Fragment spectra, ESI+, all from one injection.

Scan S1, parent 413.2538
413.253: 100 [precursor]
395.240: 8
289.119: 1
229.156: 2 [C11H21N2O3+]
170.060: 2 [C11H8NO+]
159.092: 1 [C10H11N2+]
140.069: 2
130.086: 1 [C6H12NO2+]
130.066: 3 [C9H8N+]
120.081: 8
117.055: 1 [C5H9O3+]
116.071: 11 [C5H10NO2+]
110.072: 2 [C5H8N3+]
103.039: 1 [C4H7O3+]
86.097: 30 [C5H12N+]
84.081: 10 [C5H10N+]
84.045: 1 [C4H6NO+]
83.086: 1 [C6H11+]
81.070: 2 [C6H9+]
72.081: 7 [C4H10N+]
70.066: 18 [C4H8N+]
69.070: 3 [C5H9+]
What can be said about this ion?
Ion formula probably C23H33N4O3+. This ion alone may not settle the call. Confidence 0.81. Elutes at 185 s.

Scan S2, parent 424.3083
405.265: 34
389.271: 31 [C24H37O4+ (H2O + NH3 lost)]
372.264: 18
371.259: 59 [C24H35O3+ (2 H2O + NH3 lost)]
354.251: 30
353.248: 100 [C24H33O2+ (H9NO3 lost)]
335.237: 37 [C24H31O+ (H11NO4 lost)]
159.117: 24 [C12H15+]
147.117: 26 [C11H15+]
145.101: 18 [C11H13+]
135.117: 19 [C10H15+]
133.101: 23 [C10H13+]
130.086: 59
121.101: 20 [C9H13+]
119.086: 17 [C9H11+]
114.092: 20
109.101: 17 [C8H13+]
107.086: 24 [C8H11+]
95.086: 31 [C7H11+]
93.070: 22 [C7H9+]
84.081: 41
81.070: 24 [C6H9+]
Annotation?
Ion formula probably C24H42NO5+. Class: Steroids and steroid derivatives. Confidence 0.84. Elutes at 254 s.

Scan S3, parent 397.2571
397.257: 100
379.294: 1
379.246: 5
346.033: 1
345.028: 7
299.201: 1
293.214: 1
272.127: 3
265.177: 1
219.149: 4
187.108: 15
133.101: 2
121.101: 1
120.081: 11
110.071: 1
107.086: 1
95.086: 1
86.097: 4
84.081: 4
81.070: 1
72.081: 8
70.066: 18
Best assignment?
Precursor loses H2O to 379.246. Fragments with one fitting formula: 133.101 C10H13+, 121.101 C9H13+, 107.086 C8H11+, 95.086 C7H11+, 86.097 C5H12N+, 84.081 C5H10N+, 81.070 C6H9+, 72.081 C4H10N+, 70.066 C4H8N+. Possible markers: 86.097 (leucine or isoleucine immonium), 84.081 (lysine or pipecolate immonium), 70.066 (proline immonium). No formula scored well. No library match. Elutes at 214 s.

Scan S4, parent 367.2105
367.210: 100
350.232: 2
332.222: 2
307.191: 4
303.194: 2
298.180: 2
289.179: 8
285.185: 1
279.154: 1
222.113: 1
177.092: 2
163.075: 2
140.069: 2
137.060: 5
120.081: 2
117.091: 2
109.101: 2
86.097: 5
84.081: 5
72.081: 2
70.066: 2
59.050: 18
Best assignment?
Precursor loses C2H4O2 to 307.191, CH2O2 + H2O to 303.194. Fragments with one fitting formula: 109.101 C8H13+, 86.097 C5H12N+, 84.081 C5H10N+, 72.081 C4H10N+, 70.066 C4H8N+, 59.050 C3H7O+. Possible markers: 86.097 (leucine or isoleucine immonium), 84.081 (lysine or pipecolate immonium). No formula scored well. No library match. Elutes at 202 s.

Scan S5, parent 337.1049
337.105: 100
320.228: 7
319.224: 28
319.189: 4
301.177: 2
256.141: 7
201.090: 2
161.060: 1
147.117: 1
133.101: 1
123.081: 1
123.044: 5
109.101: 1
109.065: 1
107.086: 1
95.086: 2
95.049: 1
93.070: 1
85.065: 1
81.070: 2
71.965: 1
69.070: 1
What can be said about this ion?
Ion formula probably C18H18NaO5+. This ion alone may not settle the call. Elutes at 252 s.

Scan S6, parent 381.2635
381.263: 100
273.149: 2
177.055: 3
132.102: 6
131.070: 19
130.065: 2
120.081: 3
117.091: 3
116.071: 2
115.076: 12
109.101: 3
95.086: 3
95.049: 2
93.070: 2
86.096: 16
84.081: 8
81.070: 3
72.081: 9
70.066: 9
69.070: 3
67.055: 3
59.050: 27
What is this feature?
Fragments with one fitting formula: 132.102 C6H14NO2+, 130.065 C9H8N+, 117.091 C6H13O2+, 116.071 C5H10NO2+, 109.101 C8H13+, 95.086 C7H11+, 93.070 C7H9+, 86.096 C5H12N+, 84.081 C5H10N+, 81.070 C6H9+, 72.081 C4H10N+, 70.066 C4H8N+, 69.070 C5H9+, 67.055 C5H7+, 59.050 C3H7O+. Possible markers: 86.096 (leucine or isoleucine immonium), 84.081 (lysine or pipecolate immonium), 70.066 (proline immonium). No formula scored well. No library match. Elutes at 200 s.

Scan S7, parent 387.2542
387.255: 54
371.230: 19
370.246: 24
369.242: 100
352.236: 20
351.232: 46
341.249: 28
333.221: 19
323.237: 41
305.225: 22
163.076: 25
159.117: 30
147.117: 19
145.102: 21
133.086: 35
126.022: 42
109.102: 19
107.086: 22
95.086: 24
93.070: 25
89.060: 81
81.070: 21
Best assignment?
Precursor loses CH2O2 to 341.249, CH2O2 + H2O to 323.237. Fragments with one fitting formula: 159.117 C12H15+, 147.117 C11H15+, 145.102 C11H13+, 109.102 C8H13+, 107.086 C8H11+, 95.086 C7H11+, 93.070 C7H9+, 89.060 C4H9O2+, 81.070 C6H9+. Possible markers: 89.060 (polyethylene glycol unit). No formula scored well. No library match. Elutes at 221 s.

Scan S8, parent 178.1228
178.123: 100 [precursor]
149.012: 1
146.962: 1
145.029: 1
135.945: 1
132.081: 1
128.951: 1
120.053: 3
119.086: 1
119.049: 42 [C8H7O+ (C3H9N lost)]
105.070: 1
105.034: 2 [C7H5O+ (C4H11N lost)]
91.054: 9 [C7H7+ (C4H9NO lost)]
89.060: 1
88.022: 1
73.029: 9
59.074: 1
59.069: 1
58.066: 18 [C3H8N+]
56.965: 1
Which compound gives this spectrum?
Tentatively trimethyl(phenacyl)azanium, C[N+](C)(C)CC(=O)c1ccccc1 (C11H16NO, [M]+). Confidence 0.55. Elutes at 183 s.
Candidates for C11H16NO [M]+, with the chance of each: trimethyl(phenacyl)azanium, C[N+](C)(C)CC(=O)c1ccccc1: 0.55; other: 0.45

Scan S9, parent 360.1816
317.667: 10
236.129: 11 [C13H18NO3+]
228.048: 6
166.086: 31 [C9H12NO2+]
164.079: 11
163.076: 100 [C10H11O2+]
149.132: 8 [C11H17+]
149.060: 9 [C9H9O2+]
121.101: 20 [C9H13+]
109.101: 12 [C8H13+]
109.065: 13 [C7H9O+]
107.086: 6 [C8H11+]
105.034: 40 [C7H5O+]
95.086: 16 [C7H11+]
95.049: 15 [C6H7O+]
93.070: 10 [C7H9+]
86.097: 18
84.081: 10
83.086: 5 [C6H11+]
81.070: 12 [C6H9+]
70.066: 6
69.070: 5 [C5H9+]
Which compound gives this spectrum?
The ion is C20H26NO5+. Class: Benzene and substituted derivatives. This scan alone may not settle the call. Confidence 0.95. Elutes at 209 s.

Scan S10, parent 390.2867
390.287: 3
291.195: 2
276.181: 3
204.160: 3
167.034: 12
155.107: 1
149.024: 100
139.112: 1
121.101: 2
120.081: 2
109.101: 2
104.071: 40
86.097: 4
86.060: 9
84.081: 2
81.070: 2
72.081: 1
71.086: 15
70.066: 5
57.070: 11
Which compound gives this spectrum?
Fragments with one fitting formula: 104.071 C4H10NO2+, 86.060 C4H8NO+, 71.086 C5H11+, 57.070 C4H9+. No formula scored well. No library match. Elutes at 197 s.

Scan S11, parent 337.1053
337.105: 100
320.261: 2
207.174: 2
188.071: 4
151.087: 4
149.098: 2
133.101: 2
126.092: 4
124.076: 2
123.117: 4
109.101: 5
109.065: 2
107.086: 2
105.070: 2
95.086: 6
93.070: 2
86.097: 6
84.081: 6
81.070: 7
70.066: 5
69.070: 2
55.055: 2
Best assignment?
Fragments with one fitting formula: 133.101 C10H13+, 126.092 C7H12NO+, 123.117 C9H15+, 109.101 C8H13+, 107.086 C8H11+, 105.070 C8H9+, 95.086 C7H11+, 93.070 C7H9+, 86.097 C5H12N+, 84.081 C5H10N+, 81.070 C6H9+, 70.066 C4H8N+, 69.070 C5H9+, 55.055 C4H7+. Possible markers: 86.097 (leucine or isoleucine immonium), 84.081 (lysine or pipecolate immonium), 70.066 (proline immonium). No formula scored well. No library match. Elutes at 198 s.

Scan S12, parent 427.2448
427.246: 100 [precursor]
374.276: 2
373.273: 5
356.269: 3
355.264: 8
249.184: 2
173.133: 3 [C13H17+]
161.133: 3 [C12H17+]
159.117: 5 [C12H15+]
147.117: 3 [C11H15+]
145.101: 2 [C11H13+]
140.068: 29
135.117: 2 [C10H15+]
133.101: 3 [C10H13+]
121.102: 4 [C9H13+]
109.101: 2 [C8H13+]
107.086: 3 [C8H11+]
101.060: 8 [C5H9O2+]
95.086: 3 [C7H11+]
93.070: 3 [C7H9+]
85.029: 4 [C4H5O2+]
81.070: 4 [C6H9+]
Best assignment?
Ion C24H36NaO5+, likely [M+Na]+ of C24H36O5; structure open. Class: Steroids and steroid derivatives. This ion alone may not settle the call. Confidence 0.85. Elutes at 244 s.

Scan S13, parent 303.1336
303.134: 16 [precursor]
286.126: 19
285.123: 100 [C16H17N2O3+ (H2O lost)]
261.160: 7
258.134: 11
257.129: 64 [C15H17N2O2+ (CH2O2 lost)]
243.113: 24 [C14H15N2O2+ (C2H4O2 lost)]
229.133: 10 [C14H17N2O+ (C2H2O3 lost)]
229.097: 6 [C13H13N2O2+ (C3H6O2 lost)]
215.082: 6 [C12H11N2O2+ (C4H8O2 lost)]
212.107: 5 [C14H14NO+ (C2H5NO3 lost)]
181.106: 6
180.102: 66 [C10H14NO2+]
136.040: 7 [C7H6NO2+]
124.076: 15 [C7H10NO+]
121.101: 5 [C9H13+]
120.081: 9
95.086: 8 [C7H11+]
86.097: 12 [C5H12N+]
84.081: 6 [C5H10N+]
72.081: 5 [C4H10N+]
70.066: 9 [C4H8N+]
What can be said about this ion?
Ion C16H19N2O4+, likely [M+H]+ of C16H18N2O4; structure open. This scan alone may not settle the call. Confidence 0.72. Elutes at 184 s.

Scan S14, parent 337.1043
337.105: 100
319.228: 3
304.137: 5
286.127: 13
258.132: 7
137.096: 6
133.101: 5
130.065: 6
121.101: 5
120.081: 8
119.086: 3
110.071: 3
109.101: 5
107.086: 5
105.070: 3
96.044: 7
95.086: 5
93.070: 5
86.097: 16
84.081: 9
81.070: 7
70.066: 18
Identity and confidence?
Fragments with one fitting formula: 133.101 C10H13+, 130.065 C9H8N+, 121.101 C9H13+, 119.086 C9H11+, 109.101 C8H13+, 107.086 C8H11+, 105.070 C8H9+, 95.086 C7H11+, 93.070 C7H9+, 86.097 C5H12N+, 84.081 C5H10N+, 81.070 C6H9+, 70.066 C4H8N+. Possible markers: 130.065 (indole methylene), 86.097 (leucine or isoleucine immonium), 84.081 (lysine or pipecolate immonium). No formula scored well. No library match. Elutes at 185 s.

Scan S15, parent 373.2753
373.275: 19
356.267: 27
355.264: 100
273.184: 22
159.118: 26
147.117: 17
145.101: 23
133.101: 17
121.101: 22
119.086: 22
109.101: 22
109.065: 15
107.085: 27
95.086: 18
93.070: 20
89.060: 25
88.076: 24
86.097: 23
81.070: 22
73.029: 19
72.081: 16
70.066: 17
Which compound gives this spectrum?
Precursor loses H2O to 355.264. Fragments with one fitting formula: 159.118 C12H15+, 147.117 C11H15+, 145.101 C11H13+, 133.101 C10H13+, 121.101 C9H13+, 119.086 C9H11+, 109.101 C8H13+, 109.065 C7H9O+, 107.085 C8H11+, 95.086 C7H11+, 93.070 C7H9+, 89.060 C4H9O2+, 88.076 C4H10NO+, 86.097 C5H12N+, 81.070 C6H9+, 73.029 C3H5O2+, 72.081 C4H10N+, 70.066 C4H8N+. Possible markers: 89.060 (polyethylene glycol unit), 86.097 (leucine or isoleucine immonium), 70.066 (proline immonium). No formula scored well. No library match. Elutes at 211 s.

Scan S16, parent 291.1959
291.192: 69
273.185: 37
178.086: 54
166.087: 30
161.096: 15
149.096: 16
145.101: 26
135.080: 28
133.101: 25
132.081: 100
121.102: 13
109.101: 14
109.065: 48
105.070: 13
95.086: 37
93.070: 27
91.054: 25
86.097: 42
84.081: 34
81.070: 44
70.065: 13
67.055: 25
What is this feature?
Precursor loses H2O to 273.185. Fragments with one fitting formula: 145.101 C11H13+, 133.101 C10H13+, 121.102 C9H13+, 109.101 C8H13+, 105.070 C8H9+, 95.086 C7H11+, 93.070 C7H9+, 91.054 C7H7+, 86.097 C5H12N+, 84.081 C5H10N+, 81.070 C6H9+, 70.065 C4H8N+, 67.055 C5H7+. Possible markers: 91.054 (benzyl or tropylium), 86.097 (leucine or isoleucine immonium), 84.081 (lysine or pipecolate immonium). No formula scored well. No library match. Elutes at 192 s.

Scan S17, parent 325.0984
325.097: 39 [precursor]
297.065: 8 [C11H13N4O4S+ (C2H4 lost)]
289.180: 3
173.060: 100 [C11H9O2+]
170.093: 10 [C7H12N3O2+]
156.012: 41 [C6H6NO2S+]
145.065: 11 [C10H9O+]
142.061: 17 [C5H8N3O2+]
131.049: 3
117.070: 6 [C9H9+]
109.101: 3
108.045: 12 [C6H6NO+]
105.070: 1
95.086: 3
93.070: 2
92.050: 5 [C6H6N+]
87.044: 3
84.081: 3
81.070: 4
72.081: 3
70.066: 2
69.070: 3
What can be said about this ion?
Ion C13H17N4O4S+, likely [M+H]+ of C13H16N4O4S; structure open. Confidence 0.75. Elutes at 212 s.

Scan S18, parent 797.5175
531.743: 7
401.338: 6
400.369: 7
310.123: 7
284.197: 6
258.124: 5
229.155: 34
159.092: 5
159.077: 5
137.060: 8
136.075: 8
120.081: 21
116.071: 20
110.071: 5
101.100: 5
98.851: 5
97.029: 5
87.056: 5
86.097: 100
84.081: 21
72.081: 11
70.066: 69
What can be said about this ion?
Fragments with one fitting formula: 159.092 C10H11N2+, 116.071 C5H10NO2+, 110.071 C5H8N3+, 86.097 C5H12N+, 84.081 C5H10N+, 72.081 C4H10N+, 70.066 C4H8N+. Possible markers: 86.097 (leucine or isoleucine immonium), 84.081 (lysine or pipecolate immonium), 70.066 (proline immonium). No formula scored well. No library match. Elutes at 193 s.

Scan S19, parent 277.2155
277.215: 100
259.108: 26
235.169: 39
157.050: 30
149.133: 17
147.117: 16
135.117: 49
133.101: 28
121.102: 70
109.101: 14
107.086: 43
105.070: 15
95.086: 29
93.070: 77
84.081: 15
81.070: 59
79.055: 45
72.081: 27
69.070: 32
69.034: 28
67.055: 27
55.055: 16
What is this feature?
Precursor loses C3H6 to 235.169. Fragments with one fitting formula: 149.133 C11H17+, 147.117 C11H15+, 135.117 C10H15+, 133.101 C10H13+, 121.102 C9H13+, 109.101 C8H13+, 107.086 C8H11+, 105.070 C8H9+, 95.086 C7H11+, 93.070 C7H9+, 84.081 C5H10N+, 81.070 C6H9+, 79.055 C6H7+, 72.081 C4H10N+, 69.070 C5H9+, 69.034 C4H5O+, 67.055 C5H7+, 55.055 C4H7+. Possible markers: 84.081 (lysine or pipecolate immonium). No formula scored well. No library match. Elutes at 210 s.

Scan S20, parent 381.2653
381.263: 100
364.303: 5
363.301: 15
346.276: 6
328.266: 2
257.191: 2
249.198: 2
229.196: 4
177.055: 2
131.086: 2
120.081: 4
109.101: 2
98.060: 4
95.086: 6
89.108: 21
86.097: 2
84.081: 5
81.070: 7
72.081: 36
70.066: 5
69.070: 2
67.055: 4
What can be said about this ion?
Fragments with one fitting formula: 95.086 C7H11+, 89.108 C4H13N2+, 84.081 C5H10N+, 81.070 C6H9+, 72.081 C4H10N+, 70.066 C4H8N+, 69.070 C5H9+, 67.055 C5H7+. No formula scored well. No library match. Elutes at 211 s.

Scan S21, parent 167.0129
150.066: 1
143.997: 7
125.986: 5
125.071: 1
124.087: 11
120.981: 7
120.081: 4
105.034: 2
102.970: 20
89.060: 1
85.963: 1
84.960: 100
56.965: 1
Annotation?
Reads as inorganic or metal-containing ion. Confidence 0.80. Elutes at 255 s.

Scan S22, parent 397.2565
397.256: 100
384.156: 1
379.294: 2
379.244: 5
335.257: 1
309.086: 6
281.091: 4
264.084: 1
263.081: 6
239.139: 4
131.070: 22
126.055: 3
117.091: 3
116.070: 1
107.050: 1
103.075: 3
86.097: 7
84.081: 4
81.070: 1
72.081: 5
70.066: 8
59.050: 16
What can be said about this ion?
Fragments with one fitting formula: 116.070 C5H10NO2+, 86.097 C5H12N+, 84.081 C5H10N+, 81.070 C6H9+, 72.081 C4H10N+, 70.066 C4H8N+, 59.050 C3H7O+. Possible markers: 86.097 (leucine or isoleucine immonium), 84.081 (lysine or pipecolate immonium), 70.066 (proline immonium). No formula scored well. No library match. Elutes at 199 s.

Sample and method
Organism: Mus musculus
Instrument: QExactive
Sample metadata: strain: DBA/2J; material: feces; time: 1 week
Title: Mouse Paroxetine administration
Accession: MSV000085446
